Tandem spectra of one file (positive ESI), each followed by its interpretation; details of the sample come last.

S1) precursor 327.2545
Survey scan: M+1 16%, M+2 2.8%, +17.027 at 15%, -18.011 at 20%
Tall, > 30 %: 327.254 [C19H35O4+ (precursor)]
Medium, 10–30 %: 271.228 / 95.086 [C7H11+] / 81.071 [C6H9+] / 109.102 [C8H13+] / 217.196 [C16H25+] / 295.229 [C18H31O3+ (loss of CH4O)] / 123.118 [C9H15+] / 97.102 [C7H13+] / 83.087 [C6H11+] / 111.118 [C8H15+] / 235.207 [C16H27O+ (loss of C3H8O3)] / 135.118 [C10H15+] / 225.222 [C15H29O+] / 207.212 [C15H27+] / 129.056 [C6H9O3+]
Short, ≤ 10 %: 253.217 / 80.949 / 98.985 / 133.102 [C10H13+] / 277.217 [C18H29O2+ (loss of CH6O2)] / 121.102 [C9H13+] / 291.197 / 141.129 [C9H17O+] / 137.133 [C10H17+] / 147.117 [C11H15+] / 133.087 / 89.061 / 161.134 [C12H17+] / 175.148 / 113.097 [C7H13O+] / 151.149 [C11H19+] / 107.087 [C8H11+] / 249.187 [C16H25O2+ (loss of C3H10O2)] / 179.144 [C12H19O+] / 197.060
Interpretation: Composition C19H35O4+; not identified further. Estimated probability 0.97. Retention 0.9 min. CE 25.

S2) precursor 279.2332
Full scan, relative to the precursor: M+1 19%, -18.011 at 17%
Tall, > 30 %: 279.233 [C18H31O2+ (precursor)] / 149.024 / 95.086 [C7H11+] / 81.071 [C6H9+]
Medium, 10–30 %: 261.223 [C18H29O+ (loss of H2O)] / 109.102 [C8H13+] / 121.102 [C9H13+] / 107.086 [C8H11+] / 243.212 [C18H27+ (loss of 2 H2O)] / 123.118 [C9H15+] / 93.071 [C7H9+] / 135.118 [C10H15+] / 149.096 [C10H13O+] / 233.228 [C17H29+ (loss of CH2O2)]
Short, ≤ 10 %: 137.133 [C10H17+] / 153.128 / 83.086 [C6H11+] / 163.113 [C11H15O+] / 97.066 [C6H9O+] / 135.081 [C9H11O+] / 147.117 [C11H15+] / 153.092 [C9H13O2+] / 141.128 [C9H17O+] / 219.058 / 219.212 [C16H27+ (loss of C2H4O2)] / 127.113 [C8H15O+] / 261.191 / 173.133 / 123.081 [C8H11O+] / 99.081 [C6H11O+] / 80.949 / 151.113 [C10H15O+] / 155.144 [C10H19O+] / 133.102 [C10H13+] / 261.149 / 131.086 [C10H11+]
Interpretation: Composition C18H31O2+; not identified further. Class: Fatty Acyls. Estimated probability 1.00. Retention 0.9 min. CE 25.

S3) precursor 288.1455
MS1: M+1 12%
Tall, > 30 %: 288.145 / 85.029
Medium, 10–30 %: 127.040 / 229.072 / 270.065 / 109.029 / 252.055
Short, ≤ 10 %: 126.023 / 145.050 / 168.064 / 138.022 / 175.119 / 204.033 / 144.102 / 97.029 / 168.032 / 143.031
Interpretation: Neutral losses: C3H9N to 229.072. By mass alone: 109.029 C6H5O2+, 85.029 C4H5O2+. Retention 0.9 min. CE 25.

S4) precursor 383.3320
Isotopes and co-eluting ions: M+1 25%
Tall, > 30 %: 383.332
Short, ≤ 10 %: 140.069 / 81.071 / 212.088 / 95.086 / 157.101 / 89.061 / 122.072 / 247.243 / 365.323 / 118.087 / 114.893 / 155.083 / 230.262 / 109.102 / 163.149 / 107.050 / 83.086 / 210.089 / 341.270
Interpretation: Tentative composition C27H43O+. Retention 1.0 min. CE 25.

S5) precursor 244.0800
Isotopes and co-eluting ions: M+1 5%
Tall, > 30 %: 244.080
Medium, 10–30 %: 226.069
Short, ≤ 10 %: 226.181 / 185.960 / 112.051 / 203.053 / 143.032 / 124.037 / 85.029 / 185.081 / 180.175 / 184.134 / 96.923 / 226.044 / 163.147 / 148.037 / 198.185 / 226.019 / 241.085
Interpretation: Likely formula C8H15NO6 ([M+Na]+, ion C8H15NNaO6+). Retention 1.0 min. CE 25.

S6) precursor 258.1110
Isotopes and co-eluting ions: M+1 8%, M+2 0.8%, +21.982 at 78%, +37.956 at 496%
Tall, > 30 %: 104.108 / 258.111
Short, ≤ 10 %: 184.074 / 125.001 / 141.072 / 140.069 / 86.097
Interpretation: Formula candidates: C8H21NO6P+ (81% of fragment height). Assuming C8H21NO6P+: fragments: 184.074 C5H15NO4P+, 125.001 C2H6O4P+, 104.108 C5H14NO+. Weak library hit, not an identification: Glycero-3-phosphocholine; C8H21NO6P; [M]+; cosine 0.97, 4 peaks. Retention 1.0 min. CE 25.

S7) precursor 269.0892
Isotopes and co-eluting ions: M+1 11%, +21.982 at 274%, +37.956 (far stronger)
Tall, > 30 %: 137.046 [C5H5N4O+]
Medium, 10–30 %: 251.201
Short, ≤ 10 %: 233.190 / 215.180 / 141.128 / 95.087
Interpretation: Tentatively Inosine, O=c1nc[nH]c2c1ncn2C1OC(CO)C(O)C1O (C10H12N4O5, [M+H]+). Estimated probability 0.52. Retention 1.0 min. CE 25.
Ranked candidates for C10H12N4O5 [M+H]+: Inosine, O=c1nc[nH]c2c1ncn2C1OC(CO)C(O)C1O, p=52% | Allopurinol riboside, OCC1OC(n2ncc3c(O)ncnc32)C(O)C1O, p=19% | not listed, p=29%

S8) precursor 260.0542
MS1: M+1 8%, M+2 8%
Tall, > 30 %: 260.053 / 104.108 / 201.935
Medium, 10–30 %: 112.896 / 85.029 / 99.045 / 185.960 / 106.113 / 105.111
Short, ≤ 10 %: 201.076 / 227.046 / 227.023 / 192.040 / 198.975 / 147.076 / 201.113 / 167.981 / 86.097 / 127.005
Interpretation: By mass alone: 104.108 C5H14NO+, 99.045 C5H7O2+, 85.029 C4H5O2+. Possible markers: 104.108 (choline). Retention 1.1 min. CE 25.

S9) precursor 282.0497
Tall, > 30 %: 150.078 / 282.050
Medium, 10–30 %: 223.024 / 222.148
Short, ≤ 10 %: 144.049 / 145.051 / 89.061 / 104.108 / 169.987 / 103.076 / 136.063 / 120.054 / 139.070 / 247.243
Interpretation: By mass alone: 89.061 C4H9O2+. The spectrum may be mixed. Retention 1.1 min. CE 25.

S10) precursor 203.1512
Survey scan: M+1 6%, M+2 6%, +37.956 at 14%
Tall, > 30 %: 203.152 [C8H19N4O2+ (precursor)]
Medium, 10–30 %: 116.071 [C5H10NO2+ (loss of C3H9N3)] / 88.088 [C3H10N3+] / 158.130 [C7H16N3O+ (loss of CH3NO)]
Short, ≤ 10 %: 158.093 [C6H12N3O2+ (loss of C2H7N)] / 172.109 [C7H14N3O2+ (loss of CH5N)] / 133.098 [C5H13N2O2+ (loss of C3H6N2)] / 115.088 [C5H11N2O+ (loss of C3H8N2O)] / 144.067 / 162.051 / 102.092
Interpretation: Tentatively Symmetric dimethylarginine, CN=C(NC)NCCCC(N)C(=O)O (C8H18N4O2, [M+H]+). Class: Carboxylic acids and derivatives. Estimated probability 0.51. Retention 1.1 min. CE 25.
Ranked candidates for C8H18N4O2 [M+H]+: Symmetric dimethylarginine, CN=C(NC)NCCCC(N)C(=O)O, p=51% | N,N-dimethylarginine, [H]N=C(NCCCC(N)C(=O)O)N(C)C, p=12% | not listed, p=37%

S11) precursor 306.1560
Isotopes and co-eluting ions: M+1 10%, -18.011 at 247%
Tall, > 30 %: 306.156 [C13H24NO7+ (precursor)]
Medium, 10–30 %: 85.029 [C4H5O2+] / 145.050 [C6H9O4+]
Short, ≤ 10 %: 229.072 [C10H13O6+ (loss of C3H11NO)] / 169.987 / 189.136 / 118.087 [C5H12NO2+] / 174.040 / 144.102 [C7H14NO2+] / 127.040 [C6H7O3+] / 247.083 [C10H15O7+ (loss of C3H9N)] / 103.040 [C4H7O3+] / 123.952
Interpretation: Probably CAR 6:1;O3, C13H23NO7, as [M+H]+. Estimated probability 0.82. Retention 1.1 min. CE 25.

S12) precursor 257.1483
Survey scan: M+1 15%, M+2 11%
Tall, > 30 %: 140.069 [C5H11NNaO2+]
Medium, 10–30 %: 257.148 [C10H22N2NaO4+ (precursor)]
Short, ≤ 10 %: 215.128
Interpretation: Tentative composition C10H22N2NaO4+. A better scan would help confirm this. Estimated probability 0.71. Retention 1.1 min. CE 25.

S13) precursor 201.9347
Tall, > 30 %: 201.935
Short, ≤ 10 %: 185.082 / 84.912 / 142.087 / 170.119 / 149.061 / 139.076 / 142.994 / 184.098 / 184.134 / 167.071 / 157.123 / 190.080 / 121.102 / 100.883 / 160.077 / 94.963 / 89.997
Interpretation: No confident match or formula. Retention 1.1 min. CE 25.

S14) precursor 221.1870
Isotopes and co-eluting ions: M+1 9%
Tall, > 30 %: 104.108 [C5H14NO+]
Interpretation: Tentative composition C10H25N2O3+. A better scan would help confirm this. Estimated probability 0.82. Retention 1.1 min. CE 25.

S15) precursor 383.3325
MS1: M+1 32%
Tall, > 30 %: 383.332 [C27H43O+ (precursor)]
Short, ≤ 10 %: 81.071 [C6H9+] / 157.103 [C12H13+] / 365.320 / 95.086 [C7H11+] / 247.243 [C18H31+] / 109.102 [C8H13+] / 107.050 [C7H7O+] / 159.119 [C12H15+] / 123.118 [C9H15+]
Interpretation: Tentatively 3,5-cholestadien-7-one, CC(C)CCCC(C)C1CCC2C3C(=O)C=C4C=CCCC4(C)C3CCC12C (C27H42O, [M+H]+). Class: Steroids and steroid derivatives. Estimated probability 0.51. Retention 1.1 min. CE 25.
Ranked candidates: 3,5-cholestadien-7-one, CC(C)CCCC(C)C1CCC2C3C(=O)C=C4C=CCCC4(C)C3CCC12C as [M+H]+, p=51% | CC(C)CCCC(C)C1CCC2C3=CC=C4CC(=O)CCC4(C)C3CCC21C as [M+H]+, p=13% | 7-Oxocholesterol, CC(C)CCCC(C)C1CCC2C3C(=O)C=C4CC(O)CCC4(C)C3CCC12C as [M+H-H2O]+, p=4% | CC(C)CCCC(C)C1CCC2C3C(C=O)=C4C=CCCC4(C)C3CCC12C as [M+H]+, p=4% | not listed, p=28%

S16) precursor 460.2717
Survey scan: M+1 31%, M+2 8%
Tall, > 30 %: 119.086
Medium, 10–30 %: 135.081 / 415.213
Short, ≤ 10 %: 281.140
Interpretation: Formula candidates: C26H38NO6+ (88% of fragment height). Assuming C26H38NO6+: fragments: 281.140 C15H21O5+, 135.081 C9H11O+, 119.086 C9H11+. Retention 1.1 min. CE 25.

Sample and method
Organism or sample type: Mus musculus
Instrument: Thermo Q Exactive Plus Orbitrap
Study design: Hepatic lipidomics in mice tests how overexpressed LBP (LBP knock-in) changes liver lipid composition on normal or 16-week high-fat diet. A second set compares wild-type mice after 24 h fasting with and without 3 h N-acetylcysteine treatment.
Sample metadata: genotype: LBP overexpression knock-in (LBP KI/KI); treatment: high-fat diet; material: liver; time: 16 weeks; method: positive mode, reversed phase C18
Dataset: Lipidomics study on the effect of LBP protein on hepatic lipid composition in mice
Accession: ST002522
